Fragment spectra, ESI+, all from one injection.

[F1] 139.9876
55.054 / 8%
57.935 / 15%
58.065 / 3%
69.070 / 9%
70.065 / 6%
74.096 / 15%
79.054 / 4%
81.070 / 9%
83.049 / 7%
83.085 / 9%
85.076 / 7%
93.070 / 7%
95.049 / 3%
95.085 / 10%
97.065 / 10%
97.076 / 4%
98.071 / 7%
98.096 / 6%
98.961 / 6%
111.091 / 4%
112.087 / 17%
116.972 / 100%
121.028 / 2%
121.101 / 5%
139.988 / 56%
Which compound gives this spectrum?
Likely inorganic or metal-containing ion. A better scan would help confirm this. Confidence 0.78. Retention time: 8.1 min.

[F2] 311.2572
55.054 / 18% = C4H7+
57.070 / 19% = C4H9+
67.054 / 48% = C5H7+
69.070 / 36% = C5H9+
71.085 / 84% = C5H11+
81.070 / 72% = C6H9+
83.085 / 30% = C6H11+
93.070 / 24% = C7H9+
95.085 / 69% = C7H11+
97.101 / 38% = C7H13+
99.080 / 76% = C6H11O+
107.085 / 35% = C8H11+
109.101 / 46% = C8H13+
121.101 / 21% = C9H13+
123.117 / 22% = C9H15+
125.096 / 40% = C8H13O+
135.117 / 34% = C10H15+
137.132 / 15% = C10H17+
141.127 / 15% = C9H17O+
147.116 / 40% = C11H15+
153.127 / 18% = C10H17O+
163.148 / 15% = C12H19+
183.137 / 19% = C11H19O2+
203.127 / 15%
243.210 / 21% = C18H27+ (loss of CH8O3)
261.221 / 41% = C18H29O+ (loss of CH6O2)
279.231 / 100% = C18H31O2+ (loss of CH4O)
293.210 / 15%
Which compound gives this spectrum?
Tentatively the lipid FA 18:2;O methyl ester (C19H34O3, [M+H]+). Confidence 0.65. Retention time: 8.1 min.

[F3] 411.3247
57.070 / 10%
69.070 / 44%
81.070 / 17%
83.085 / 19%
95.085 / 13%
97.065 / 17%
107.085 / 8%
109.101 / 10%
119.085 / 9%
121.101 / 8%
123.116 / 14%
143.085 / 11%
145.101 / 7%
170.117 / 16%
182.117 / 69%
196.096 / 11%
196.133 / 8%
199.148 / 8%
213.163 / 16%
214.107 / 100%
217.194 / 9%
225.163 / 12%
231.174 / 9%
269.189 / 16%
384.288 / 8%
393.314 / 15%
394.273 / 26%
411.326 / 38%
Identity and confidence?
The ion is C28H43O2+. A better scan would help confirm this. Retention time: 8.1 min.

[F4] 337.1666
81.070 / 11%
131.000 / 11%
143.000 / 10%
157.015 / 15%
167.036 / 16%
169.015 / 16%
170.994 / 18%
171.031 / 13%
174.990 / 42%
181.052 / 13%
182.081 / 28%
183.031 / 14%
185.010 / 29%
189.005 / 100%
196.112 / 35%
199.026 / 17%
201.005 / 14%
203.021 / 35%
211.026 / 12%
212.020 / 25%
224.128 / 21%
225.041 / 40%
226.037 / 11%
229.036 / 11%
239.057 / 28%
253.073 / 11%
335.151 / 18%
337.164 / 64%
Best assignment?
Likely metal adduct ion. Confidence 0.88. Retention time: 8.1 min.

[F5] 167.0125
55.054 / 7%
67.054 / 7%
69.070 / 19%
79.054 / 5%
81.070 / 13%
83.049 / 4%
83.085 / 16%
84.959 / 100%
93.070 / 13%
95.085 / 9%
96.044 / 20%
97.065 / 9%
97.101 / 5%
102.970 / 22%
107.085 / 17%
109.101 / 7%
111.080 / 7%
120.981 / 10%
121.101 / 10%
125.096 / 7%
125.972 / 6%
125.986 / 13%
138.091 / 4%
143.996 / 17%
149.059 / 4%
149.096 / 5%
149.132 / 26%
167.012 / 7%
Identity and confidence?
Likely calcium adduct ion: CaC5H7N2O2+. Confidence 0.52. Retention time: 8.1 min.

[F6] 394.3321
57.070 / 7% = C4H9+
67.054 / 6% = C5H7+
69.070 / 37% = C5H9+
81.070 / 16% = C6H9+
83.085 / 12% = C6H11+
86.096 / 100% = C5H12N+
93.070 / 4%
95.085 / 11% = C7H11+
107.085 / 4%
109.101 / 7% = C8H13+
121.101 / 5% = C9H13+
123.117 / 5% = C9H15+
125.132 / 4% = C9H17+
132.102 / 78% = C6H14NO2+
143.085 / 3%
157.101 / 4% = C12H13+
182.117 / 17% = C10H16NO2+
213.163 / 7% = C16H21+
225.163 / 5%
249.163 / 6%
250.168 / 4%
251.178 / 5%
267.174 / 6%
268.180 / 5%
269.189 / 4%
348.325 / 6% = C23H42NO+ (loss of CH2O2)
375.303 / 7%
376.308 / 5%
Which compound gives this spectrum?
C24H44NO3+; most likely C24H43NO3 as [M+H]+. No structure assigned. Likely class: Carboxylic acids and derivatives. Confidence 0.95. Retention time: 8.1 min.

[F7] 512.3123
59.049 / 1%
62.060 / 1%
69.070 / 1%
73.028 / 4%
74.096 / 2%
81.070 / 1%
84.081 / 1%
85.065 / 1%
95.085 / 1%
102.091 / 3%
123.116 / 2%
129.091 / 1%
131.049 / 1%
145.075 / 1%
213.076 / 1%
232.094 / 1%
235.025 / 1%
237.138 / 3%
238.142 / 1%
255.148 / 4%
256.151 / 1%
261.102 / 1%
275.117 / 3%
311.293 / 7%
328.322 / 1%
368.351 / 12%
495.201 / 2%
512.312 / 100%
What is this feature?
Low-mass fragments fit 145.075 C9H9N2+, 129.091 C7H13O2+, 123.116 C9H15+, 102.091 C5H12NO+, 95.085 C7H11+, 85.065 C5H9O+, 84.081 C5H10N+, 81.070 C6H9+, 74.096 C4H12N+, 73.028 C3H5O2+, 69.070 C5H9+, 62.060 C2H8NO+, 59.049 C3H7O+. Retention time: 8.1 min.

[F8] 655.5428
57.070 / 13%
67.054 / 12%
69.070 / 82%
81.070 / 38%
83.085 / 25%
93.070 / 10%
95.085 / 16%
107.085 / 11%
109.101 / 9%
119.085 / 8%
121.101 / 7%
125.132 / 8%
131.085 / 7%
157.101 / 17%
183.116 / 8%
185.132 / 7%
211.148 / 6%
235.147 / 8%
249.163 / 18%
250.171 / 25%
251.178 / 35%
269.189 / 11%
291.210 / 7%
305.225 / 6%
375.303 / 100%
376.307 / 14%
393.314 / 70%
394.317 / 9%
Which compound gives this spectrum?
Ranked ion formulas (unconfirmed): C46H71O2+, score 0.79. If C46H71O2+: peaks explained: 393.314 C28H41O+, 375.303 C28H39+, 305.225 C23H29+, 291.210 C22H27+, 269.189 C19H25O+, 251.178 C19H23+, 249.163 C19H21+, 235.147 C18H19+, 211.148 C16H19+, 185.132 C14H17+, 183.116 C14H15+, 157.101 C12H13+, 131.085 C10H11+, 125.132 C9H17+, 121.101 C9H13+, 119.085 C9H11+, 109.101 C8H13+, 107.085 C8H11+, 95.085 C7H11+, 93.070 C7H9+, 83.085 C6H11+, 81.070 C6H9+, 69.070 C5H9+, 67.054 C5H7+, 57.070 C4H9+. Retention time: 8.1 min.

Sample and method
Species named by the depositors: Alternaria
Mass spectrometer: Q Exactive
Sample: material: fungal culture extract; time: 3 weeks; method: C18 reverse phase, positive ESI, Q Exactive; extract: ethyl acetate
Title: Chemical and Genetic Fungal Diversity
